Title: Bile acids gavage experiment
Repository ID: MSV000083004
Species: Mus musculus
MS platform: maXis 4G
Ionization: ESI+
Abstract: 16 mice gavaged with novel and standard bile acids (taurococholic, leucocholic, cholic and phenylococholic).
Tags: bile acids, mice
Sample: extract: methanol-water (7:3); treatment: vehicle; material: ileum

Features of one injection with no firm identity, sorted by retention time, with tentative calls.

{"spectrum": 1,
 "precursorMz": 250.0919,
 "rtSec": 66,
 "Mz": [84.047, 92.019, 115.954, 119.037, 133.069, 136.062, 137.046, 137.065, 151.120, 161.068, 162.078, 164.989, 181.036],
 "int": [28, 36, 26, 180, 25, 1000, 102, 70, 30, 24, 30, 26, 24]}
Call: Ion C10H12N5O3+, likely [M+H]+ of C10H11N5O3; structure open. A better scan would help confirm this.
Annotated peaks: 137.046 C5H5N4O+ loss of C5H7NO2; 136.062 C5H6N5+ loss of C5H6O3; 119.037 C7H5NO+•
Structure candidates for C10H11N5O3 [M+H]+, most likely first: Nc1ncnc2c1ncn2C1OC(CO)C=C1O (9%); Nc1ncnc2c1ncn2C1C=C(O)C(CO)O1 (in silico) (5%); Nc1ncnc2c1ncn2C1OC(CO)C2OC21 (3%); something else (83%)

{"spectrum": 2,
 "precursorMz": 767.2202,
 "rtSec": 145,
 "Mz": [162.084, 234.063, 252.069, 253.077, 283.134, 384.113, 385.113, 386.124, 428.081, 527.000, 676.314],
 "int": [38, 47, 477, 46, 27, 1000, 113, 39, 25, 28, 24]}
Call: [2M+H]+ of C14H17N5O8; best candidate, uncertain: S-N6-succinyladenosine, O=C(O)CC(Nc1ncnc2c1ncn2C1OC(CO)C(O)C1O)C(=O)O. This ion alone may not settle the call.
Annotated peaks: 234.063 C9H8N5O3+

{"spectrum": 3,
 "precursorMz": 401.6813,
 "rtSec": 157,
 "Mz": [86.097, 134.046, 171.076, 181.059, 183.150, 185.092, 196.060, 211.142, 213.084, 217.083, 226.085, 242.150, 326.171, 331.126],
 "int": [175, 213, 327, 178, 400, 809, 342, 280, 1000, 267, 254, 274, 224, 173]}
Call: Small ions: 86.097 C5H12N+. Often a marker: 86.097 (leucine or isoleucine immonium); isomers are possible.

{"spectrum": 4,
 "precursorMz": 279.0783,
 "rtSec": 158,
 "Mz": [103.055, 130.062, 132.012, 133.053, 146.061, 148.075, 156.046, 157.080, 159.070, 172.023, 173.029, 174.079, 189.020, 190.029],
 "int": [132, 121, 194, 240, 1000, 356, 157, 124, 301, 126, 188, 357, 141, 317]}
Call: Likely O=C(O)C1CSC(Cc2c[nH]c3ccc(O)cc23)N1 (C13H14N2O3S, [M+H]+). Likely class: Carboxylic acids and derivatives.
Annotated peaks: 174.079 C10H10N2O+•; 173.029 C10H7NS+•; 172.023 C10H6NS+ loss of C3H9NO3; 148.075 C9H10NO+ (*Cc1c[nH]c2ccc(O)cc12); 146.061 C9H8NO+ (*Cc1c[nH]c2ccc(O)cc12); 133.053 C8H7NO+•; 132.012 C4H6NO2S+ (*C1NC(C(=O)O)CS1); 103.055 C8H7+ loss of C5H8N2O3S
Structure candidates for C13H14N2O3S [M+H]+, most likely first: O=C(O)C1CSC(Cc2c[nH]c3ccc(O)cc23)N1 (72%); something else (28%)

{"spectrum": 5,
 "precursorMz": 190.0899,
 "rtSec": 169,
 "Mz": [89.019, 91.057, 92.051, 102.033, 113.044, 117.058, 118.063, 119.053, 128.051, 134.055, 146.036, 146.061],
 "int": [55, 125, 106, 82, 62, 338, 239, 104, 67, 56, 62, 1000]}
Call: Unknown.

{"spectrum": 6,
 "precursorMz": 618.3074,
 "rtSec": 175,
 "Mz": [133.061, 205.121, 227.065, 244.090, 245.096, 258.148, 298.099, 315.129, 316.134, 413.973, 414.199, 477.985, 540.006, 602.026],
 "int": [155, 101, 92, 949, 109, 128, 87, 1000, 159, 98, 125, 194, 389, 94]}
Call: Ion C25H44N7O11+, likely [M+H]+ of C25H43N7O11; structure open. Likely class: Carboxylic acids and derivatives.
Annotated peaks: 133.061 C4H9N2O3+
Structure candidates for C25H43N7O11 [M+H]+, most likely first: CC(NC(=O)C(CCC(N)=O)NC(=O)C(N)CC(=O)O)C(=O)NC(C(=O)NC(CO)C(=O)NC(C(=O)O)C(C)C)C(C)C (in silico) (12%); something else (88%)

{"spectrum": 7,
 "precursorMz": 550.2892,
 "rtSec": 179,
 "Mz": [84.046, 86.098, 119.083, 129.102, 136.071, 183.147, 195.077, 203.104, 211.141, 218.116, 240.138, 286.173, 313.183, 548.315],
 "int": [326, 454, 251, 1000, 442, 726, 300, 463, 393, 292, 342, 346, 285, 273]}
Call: No confident match or formula.

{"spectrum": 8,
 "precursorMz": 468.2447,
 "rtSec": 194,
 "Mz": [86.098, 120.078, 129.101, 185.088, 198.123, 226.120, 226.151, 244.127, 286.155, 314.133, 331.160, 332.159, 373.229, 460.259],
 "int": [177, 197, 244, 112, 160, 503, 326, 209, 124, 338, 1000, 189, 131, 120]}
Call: Not annotated.

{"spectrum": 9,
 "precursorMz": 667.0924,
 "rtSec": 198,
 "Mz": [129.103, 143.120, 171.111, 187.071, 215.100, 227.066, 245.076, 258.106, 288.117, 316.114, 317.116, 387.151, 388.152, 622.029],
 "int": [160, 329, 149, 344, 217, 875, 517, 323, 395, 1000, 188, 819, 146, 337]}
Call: Small ions: 129.103 C6H13N2O+.

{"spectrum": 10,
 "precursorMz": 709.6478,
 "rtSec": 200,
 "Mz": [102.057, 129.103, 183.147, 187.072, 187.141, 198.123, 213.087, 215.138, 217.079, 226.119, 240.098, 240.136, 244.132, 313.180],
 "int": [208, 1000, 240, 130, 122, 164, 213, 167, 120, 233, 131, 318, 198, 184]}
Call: Small ions: 129.103 C6H13N2O+.

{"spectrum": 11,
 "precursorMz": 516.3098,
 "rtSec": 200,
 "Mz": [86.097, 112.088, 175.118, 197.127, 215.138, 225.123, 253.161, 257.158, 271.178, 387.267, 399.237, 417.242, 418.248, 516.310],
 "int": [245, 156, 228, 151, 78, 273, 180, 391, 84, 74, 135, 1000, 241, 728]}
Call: Small ions: 86.097 C5H12N+. Often a marker: 86.097 (leucine or isoleucine immonium); isomers are possible.

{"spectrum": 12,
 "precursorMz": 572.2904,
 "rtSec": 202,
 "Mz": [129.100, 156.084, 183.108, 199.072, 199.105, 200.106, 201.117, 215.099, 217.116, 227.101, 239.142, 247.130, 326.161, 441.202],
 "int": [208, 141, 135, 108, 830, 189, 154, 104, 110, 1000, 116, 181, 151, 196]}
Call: Ion formula probably C25H42N5O10+. A better scan would help confirm this.
Annotated peaks: 441.202 C24H29N2O6+ loss of CH13N3O4; 326.161 C16H24NO6+; 247.130 C10H19N2O5+; 215.099 C4H15N4O6+; 199.105 C4H15N4O5+; 199.072 C8H11N2O4+

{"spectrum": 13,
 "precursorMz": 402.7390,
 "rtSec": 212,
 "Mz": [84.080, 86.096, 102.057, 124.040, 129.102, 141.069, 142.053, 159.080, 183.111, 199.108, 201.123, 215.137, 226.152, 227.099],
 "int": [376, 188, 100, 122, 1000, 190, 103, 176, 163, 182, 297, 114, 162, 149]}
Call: Small ions: 124.040 C6H6NO2+, 86.096 C5H12N+. Often a marker: 86.096 (leucine or isoleucine immonium); isomers are possible.

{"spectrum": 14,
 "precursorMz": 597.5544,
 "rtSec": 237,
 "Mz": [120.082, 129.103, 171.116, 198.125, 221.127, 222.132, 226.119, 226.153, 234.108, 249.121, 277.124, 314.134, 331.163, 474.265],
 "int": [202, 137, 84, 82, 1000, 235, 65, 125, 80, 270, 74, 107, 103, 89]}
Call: Small ions: 129.103 C6H13N2O+, 120.082 C8H10N+. Often a marker: 120.082 (phenylalanine immonium); isomers are possible.

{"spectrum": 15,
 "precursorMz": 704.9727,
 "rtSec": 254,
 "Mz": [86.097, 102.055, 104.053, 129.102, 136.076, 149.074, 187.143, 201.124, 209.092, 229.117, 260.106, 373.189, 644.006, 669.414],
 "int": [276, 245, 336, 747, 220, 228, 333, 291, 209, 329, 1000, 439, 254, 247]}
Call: Small ions: 102.055 C4H8NO2+, 86.097 C5H12N+. Often a marker: 86.097 (leucine or isoleucine immonium); isomers are possible.

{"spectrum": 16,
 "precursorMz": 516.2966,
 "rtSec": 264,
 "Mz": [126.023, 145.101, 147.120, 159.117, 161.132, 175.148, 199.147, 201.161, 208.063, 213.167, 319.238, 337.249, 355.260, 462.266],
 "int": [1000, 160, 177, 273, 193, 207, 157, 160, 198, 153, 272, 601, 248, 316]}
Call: Ion formula C26H46NO7S+; adduct and structure open.

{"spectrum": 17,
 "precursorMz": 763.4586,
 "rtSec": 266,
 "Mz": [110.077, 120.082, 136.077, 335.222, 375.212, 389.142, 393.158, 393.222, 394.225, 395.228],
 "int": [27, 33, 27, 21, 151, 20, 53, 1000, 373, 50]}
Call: Ion formula probably C40H68NaO12+. A better scan would help confirm this.
Annotated peaks: 375.212 C29H27+

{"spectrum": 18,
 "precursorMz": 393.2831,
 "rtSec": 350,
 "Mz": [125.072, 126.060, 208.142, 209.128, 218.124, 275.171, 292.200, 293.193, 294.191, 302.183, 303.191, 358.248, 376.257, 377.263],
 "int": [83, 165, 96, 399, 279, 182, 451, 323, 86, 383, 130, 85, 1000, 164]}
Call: Ion formula probably C21H37N4O3+. This ion alone may not settle the call.

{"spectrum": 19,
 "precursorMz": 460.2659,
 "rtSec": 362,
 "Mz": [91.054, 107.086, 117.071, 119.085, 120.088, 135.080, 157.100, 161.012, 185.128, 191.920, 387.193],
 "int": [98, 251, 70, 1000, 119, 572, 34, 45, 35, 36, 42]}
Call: Ion formula probably C26H38NO6+. A better scan would help confirm this.
Annotated peaks: 135.080 C9H11O+; 119.085 C9H11+; 107.086 C8H11+; 91.054 C7H7+

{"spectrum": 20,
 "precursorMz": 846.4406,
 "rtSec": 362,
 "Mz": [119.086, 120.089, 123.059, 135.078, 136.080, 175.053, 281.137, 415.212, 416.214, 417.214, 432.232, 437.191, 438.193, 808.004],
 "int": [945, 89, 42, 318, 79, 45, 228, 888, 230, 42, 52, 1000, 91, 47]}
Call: Ion formula probably C48H64NO12+. This ion alone may not settle the call.
Annotated peaks: 437.191 C33H25O+; 432.232 C31H30NO+; 415.212 C24H31O6+; 119.086 C9H11+

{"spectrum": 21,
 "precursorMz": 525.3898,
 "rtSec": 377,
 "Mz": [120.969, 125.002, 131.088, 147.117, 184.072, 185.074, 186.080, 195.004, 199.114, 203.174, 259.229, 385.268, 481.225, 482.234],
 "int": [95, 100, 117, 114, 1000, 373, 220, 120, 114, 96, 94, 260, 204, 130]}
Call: Small ions: 147.117 C11H15+.

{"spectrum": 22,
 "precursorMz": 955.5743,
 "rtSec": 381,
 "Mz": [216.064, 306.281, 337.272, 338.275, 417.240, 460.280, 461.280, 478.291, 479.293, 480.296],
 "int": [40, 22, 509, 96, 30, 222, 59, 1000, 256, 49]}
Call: Ion formula probably C46H89N2O14P2+. Likely class: Glycerophospholipids.

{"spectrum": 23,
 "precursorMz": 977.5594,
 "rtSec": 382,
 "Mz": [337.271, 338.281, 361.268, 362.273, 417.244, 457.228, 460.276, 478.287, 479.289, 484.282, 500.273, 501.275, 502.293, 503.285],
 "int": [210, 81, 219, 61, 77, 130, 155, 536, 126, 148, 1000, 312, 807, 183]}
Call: Tentatively the lipid LPE 18:2 (C23H44NO7P, [2M+Na]+). This ion alone may not settle the call.

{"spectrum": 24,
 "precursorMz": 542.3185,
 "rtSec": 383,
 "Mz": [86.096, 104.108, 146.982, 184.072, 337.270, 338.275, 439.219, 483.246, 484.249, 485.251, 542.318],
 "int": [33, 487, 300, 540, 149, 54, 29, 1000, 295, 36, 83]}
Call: Ion formula C26H50NNaO7P+; adduct and structure open. Likely class: Glycerophospholipids.
Annotated peaks: 542.318 C26H50NNaO7P+ precursor; 337.270 C19H38NaO3+; 146.982 C2H5NaO4P+; 104.108 C5H14NO+

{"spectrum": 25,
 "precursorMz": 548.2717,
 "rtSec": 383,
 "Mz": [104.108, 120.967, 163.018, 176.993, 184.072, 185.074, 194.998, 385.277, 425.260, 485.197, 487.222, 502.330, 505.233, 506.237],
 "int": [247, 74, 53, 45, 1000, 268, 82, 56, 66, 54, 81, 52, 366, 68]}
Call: Ion formula probably C27H44NNaO7P+. Likely class: Glycerophospholipids.
Annotated peaks: 505.233 C25H39NaO7P+ loss of C2H5N; 487.222 C25H37NaO6P+ loss of C2H7NO; 385.277 C25H37O3+ loss of C2H7NNaO4P; 184.072 C9H12O4+•; 176.993 C3H7NaO5P+

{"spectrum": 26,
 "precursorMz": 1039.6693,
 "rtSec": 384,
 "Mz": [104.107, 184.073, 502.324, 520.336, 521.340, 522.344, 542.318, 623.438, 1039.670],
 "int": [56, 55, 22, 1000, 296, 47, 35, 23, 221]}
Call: Ion formula probably C52H101N2O14P2+. Some main peaks are unassigned, so the spectrum may be mixed.

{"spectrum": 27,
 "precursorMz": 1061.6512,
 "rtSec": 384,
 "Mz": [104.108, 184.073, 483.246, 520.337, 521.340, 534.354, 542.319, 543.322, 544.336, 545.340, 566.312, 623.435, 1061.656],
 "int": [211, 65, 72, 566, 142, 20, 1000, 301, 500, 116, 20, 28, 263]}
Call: Ion formula probably C52H100N2NaO14P2+. Some main peaks are unassigned, so the spectrum may be mixed.

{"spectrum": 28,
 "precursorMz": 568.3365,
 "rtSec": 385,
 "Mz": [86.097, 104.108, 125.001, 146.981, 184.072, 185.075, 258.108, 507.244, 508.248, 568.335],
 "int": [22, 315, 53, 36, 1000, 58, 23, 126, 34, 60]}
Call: Tentatively the lipid LPC 22:6 (C30H50NO7P, [M+H]+). A better scan would help confirm this.
Annotated peaks: 568.335 C30H51NO7P+ precursor; 184.072 C9H12O4+•; 104.108 C5H14NO+

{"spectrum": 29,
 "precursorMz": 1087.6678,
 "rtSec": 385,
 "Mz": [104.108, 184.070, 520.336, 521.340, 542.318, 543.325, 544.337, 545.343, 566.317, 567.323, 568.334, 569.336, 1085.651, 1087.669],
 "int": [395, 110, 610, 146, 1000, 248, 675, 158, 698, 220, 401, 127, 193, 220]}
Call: Ion formula C56H101N2O14P2+; adduct and structure open. A better scan would help confirm this. Some main peaks are unassigned, so the spectrum may be mixed.
